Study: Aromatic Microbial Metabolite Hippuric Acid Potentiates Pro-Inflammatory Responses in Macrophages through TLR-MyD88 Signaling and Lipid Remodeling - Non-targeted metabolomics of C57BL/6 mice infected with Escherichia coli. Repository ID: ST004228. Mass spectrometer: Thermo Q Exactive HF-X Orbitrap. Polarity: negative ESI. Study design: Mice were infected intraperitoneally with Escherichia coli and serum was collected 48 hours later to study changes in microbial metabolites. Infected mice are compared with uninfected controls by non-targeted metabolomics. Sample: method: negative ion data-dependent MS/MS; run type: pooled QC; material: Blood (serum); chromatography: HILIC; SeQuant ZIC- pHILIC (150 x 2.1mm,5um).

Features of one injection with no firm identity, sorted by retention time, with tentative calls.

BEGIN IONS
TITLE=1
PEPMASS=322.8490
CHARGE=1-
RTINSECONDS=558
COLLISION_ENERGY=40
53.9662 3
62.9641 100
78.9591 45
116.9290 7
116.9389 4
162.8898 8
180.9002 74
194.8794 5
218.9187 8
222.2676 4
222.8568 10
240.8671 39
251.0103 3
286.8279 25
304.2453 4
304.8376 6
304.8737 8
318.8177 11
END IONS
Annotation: Likely inorganic or metal-containing ion.

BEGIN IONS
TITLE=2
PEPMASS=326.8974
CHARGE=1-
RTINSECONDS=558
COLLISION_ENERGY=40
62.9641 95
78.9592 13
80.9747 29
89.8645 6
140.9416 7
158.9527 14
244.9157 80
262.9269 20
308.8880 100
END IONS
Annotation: Likely inorganic or metal-containing ion.

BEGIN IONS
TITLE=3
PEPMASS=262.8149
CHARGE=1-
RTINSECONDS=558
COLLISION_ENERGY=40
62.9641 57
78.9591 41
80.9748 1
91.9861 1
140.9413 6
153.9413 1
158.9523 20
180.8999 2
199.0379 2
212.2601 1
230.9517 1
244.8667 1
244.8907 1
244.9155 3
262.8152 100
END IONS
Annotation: Likely inorganic or metal-containing ion. The spectrum may be mixed.

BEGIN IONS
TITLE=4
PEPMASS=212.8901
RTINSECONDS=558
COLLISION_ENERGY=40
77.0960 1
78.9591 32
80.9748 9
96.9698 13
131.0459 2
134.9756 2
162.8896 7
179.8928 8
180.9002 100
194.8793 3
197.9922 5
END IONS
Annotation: Likely inorganic or metal-containing ion.

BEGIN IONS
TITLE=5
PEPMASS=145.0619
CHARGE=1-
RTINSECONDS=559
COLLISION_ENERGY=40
127.0514 100 C5H7N2O2- loss of H2O
139.4069 54
145.0625 95 C5H9N2O3- precursor
END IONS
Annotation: Ion C5H9N2O3-, likely [M-H]- of C5H10N2O3; structure open. A better scan would help confirm this.
Candidates for C5H10N2O3 [M-H]-, with the chance of each: Glutamine, NC(=O)CCC(N)C(=O)O (0.28) | not listed (0.72)

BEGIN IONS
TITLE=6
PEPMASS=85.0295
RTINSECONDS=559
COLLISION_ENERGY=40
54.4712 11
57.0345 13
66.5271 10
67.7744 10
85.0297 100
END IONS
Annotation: Tentative composition C4H5O2-. A better scan would help confirm this.

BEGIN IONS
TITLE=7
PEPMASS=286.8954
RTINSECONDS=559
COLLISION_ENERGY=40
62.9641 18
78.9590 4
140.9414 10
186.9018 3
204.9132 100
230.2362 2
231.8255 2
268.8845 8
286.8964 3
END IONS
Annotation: Likely inorganic or metal-containing ion.

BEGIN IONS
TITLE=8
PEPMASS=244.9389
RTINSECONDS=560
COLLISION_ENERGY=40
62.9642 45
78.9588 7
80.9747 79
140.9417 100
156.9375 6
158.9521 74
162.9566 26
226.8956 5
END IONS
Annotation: Likely inorganic or metal-containing ion.

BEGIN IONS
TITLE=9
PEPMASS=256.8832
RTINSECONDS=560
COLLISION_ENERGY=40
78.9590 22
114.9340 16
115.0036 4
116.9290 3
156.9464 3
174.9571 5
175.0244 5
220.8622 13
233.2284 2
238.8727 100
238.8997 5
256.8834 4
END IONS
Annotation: Likely inorganic or metal-containing ion.

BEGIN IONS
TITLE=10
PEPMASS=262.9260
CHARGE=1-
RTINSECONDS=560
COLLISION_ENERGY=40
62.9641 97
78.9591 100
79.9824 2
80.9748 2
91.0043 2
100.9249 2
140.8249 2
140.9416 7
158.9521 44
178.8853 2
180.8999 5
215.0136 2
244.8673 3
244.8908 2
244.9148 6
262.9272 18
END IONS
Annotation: Likely inorganic or metal-containing ion. The spectrum may be mixed.

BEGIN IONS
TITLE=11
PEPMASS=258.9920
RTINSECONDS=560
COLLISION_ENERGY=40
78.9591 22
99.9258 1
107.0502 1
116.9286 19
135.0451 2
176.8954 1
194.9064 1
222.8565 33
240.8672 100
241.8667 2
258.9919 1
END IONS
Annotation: Likely inorganic or metal-containing ion. The spectrum may be mixed.

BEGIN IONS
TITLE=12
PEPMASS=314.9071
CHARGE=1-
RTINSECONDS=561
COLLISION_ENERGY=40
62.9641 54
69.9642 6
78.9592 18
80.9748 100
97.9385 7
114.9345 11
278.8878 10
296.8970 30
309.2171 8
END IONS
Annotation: Likely inorganic or metal-containing ion.

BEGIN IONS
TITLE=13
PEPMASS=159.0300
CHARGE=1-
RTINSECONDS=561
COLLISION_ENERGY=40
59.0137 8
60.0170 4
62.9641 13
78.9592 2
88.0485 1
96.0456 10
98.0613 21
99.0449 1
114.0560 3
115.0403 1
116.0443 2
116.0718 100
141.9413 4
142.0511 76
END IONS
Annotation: Tentative composition C6H7O5-. Some main peaks are unassigned, so the spectrum may be mixed.

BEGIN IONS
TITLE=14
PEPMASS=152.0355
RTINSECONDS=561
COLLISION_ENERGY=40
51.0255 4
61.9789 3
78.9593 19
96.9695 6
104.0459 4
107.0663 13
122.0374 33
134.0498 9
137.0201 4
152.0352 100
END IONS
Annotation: Ion C7H6NO3-, likely [M-H]- of C7H7NO3; structure open.

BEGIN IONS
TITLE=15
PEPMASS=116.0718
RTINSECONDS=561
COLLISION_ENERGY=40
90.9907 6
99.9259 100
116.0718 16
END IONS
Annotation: Tentative composition C5H10NO2-. A better scan would help confirm this. Some main peaks are unassigned, so the spectrum may be mixed. The spectrum may be mixed.

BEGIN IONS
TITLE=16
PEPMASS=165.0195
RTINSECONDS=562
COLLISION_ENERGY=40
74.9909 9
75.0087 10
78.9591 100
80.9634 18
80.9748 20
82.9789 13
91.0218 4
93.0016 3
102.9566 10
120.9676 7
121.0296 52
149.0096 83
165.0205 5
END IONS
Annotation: Ion C8H5O4-, likely [M-H]- of C8H6O4; structure open. Some main peaks are unassigned, so the spectrum may be mixed. The spectrum may be mixed.

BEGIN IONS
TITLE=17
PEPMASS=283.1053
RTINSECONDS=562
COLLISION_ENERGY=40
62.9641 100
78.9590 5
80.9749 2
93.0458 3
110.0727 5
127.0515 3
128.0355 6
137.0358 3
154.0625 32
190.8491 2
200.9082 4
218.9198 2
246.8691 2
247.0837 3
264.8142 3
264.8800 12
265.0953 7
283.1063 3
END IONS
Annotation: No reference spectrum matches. No confident formula. Precursor loses C5H7NO3 to 154.0625. The spectrum may be mixed.

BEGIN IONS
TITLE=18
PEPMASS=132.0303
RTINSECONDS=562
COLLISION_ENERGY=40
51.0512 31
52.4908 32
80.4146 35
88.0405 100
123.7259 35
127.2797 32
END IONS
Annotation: Ion formula C4H6NO4-; adduct and structure open. A better scan would help confirm this. Some main peaks are unassigned, so the spectrum may be mixed.

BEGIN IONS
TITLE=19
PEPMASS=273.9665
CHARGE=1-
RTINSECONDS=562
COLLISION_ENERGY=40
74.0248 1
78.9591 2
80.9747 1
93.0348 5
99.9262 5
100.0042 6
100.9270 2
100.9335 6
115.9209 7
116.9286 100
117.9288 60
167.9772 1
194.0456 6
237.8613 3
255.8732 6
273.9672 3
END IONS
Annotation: Likely inorganic or metal-containing ion. The spectrum may be mixed.

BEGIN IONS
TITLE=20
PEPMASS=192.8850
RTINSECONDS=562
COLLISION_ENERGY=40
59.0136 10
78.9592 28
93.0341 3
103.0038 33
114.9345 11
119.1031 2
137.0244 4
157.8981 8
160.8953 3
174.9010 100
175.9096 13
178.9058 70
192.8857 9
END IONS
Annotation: Likely inorganic or metal-containing ion. The spectrum may be mixed.

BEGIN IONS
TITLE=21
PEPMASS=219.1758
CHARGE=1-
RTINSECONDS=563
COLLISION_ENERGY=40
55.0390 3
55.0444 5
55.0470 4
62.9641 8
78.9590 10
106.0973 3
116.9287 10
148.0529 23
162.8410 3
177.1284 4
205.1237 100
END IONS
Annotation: Tentative composition C15H23O-. Some main peaks are unassigned, so the spectrum may be mixed.

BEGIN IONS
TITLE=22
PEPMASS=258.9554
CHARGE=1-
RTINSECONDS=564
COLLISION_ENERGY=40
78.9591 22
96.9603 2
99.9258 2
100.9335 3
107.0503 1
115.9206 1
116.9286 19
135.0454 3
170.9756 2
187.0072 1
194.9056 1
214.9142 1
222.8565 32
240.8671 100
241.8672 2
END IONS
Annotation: Likely inorganic or metal-containing ion. The spectrum may be mixed.

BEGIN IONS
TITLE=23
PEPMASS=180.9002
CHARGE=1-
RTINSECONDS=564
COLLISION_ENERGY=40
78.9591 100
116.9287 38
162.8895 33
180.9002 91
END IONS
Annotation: Likely inorganic or metal-containing ion.

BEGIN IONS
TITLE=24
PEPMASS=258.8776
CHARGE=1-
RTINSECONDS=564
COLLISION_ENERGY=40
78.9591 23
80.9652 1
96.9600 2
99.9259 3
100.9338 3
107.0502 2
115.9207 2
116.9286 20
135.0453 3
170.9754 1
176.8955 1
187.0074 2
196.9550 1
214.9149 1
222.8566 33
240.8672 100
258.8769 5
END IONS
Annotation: Likely inorganic or metal-containing ion.

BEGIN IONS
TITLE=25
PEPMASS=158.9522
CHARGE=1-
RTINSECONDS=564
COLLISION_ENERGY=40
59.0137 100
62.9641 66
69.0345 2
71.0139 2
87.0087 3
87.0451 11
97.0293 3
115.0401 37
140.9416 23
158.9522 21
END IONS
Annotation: Likely inorganic or metal-containing ion. A better scan would help confirm this. The spectrum may be mixed.
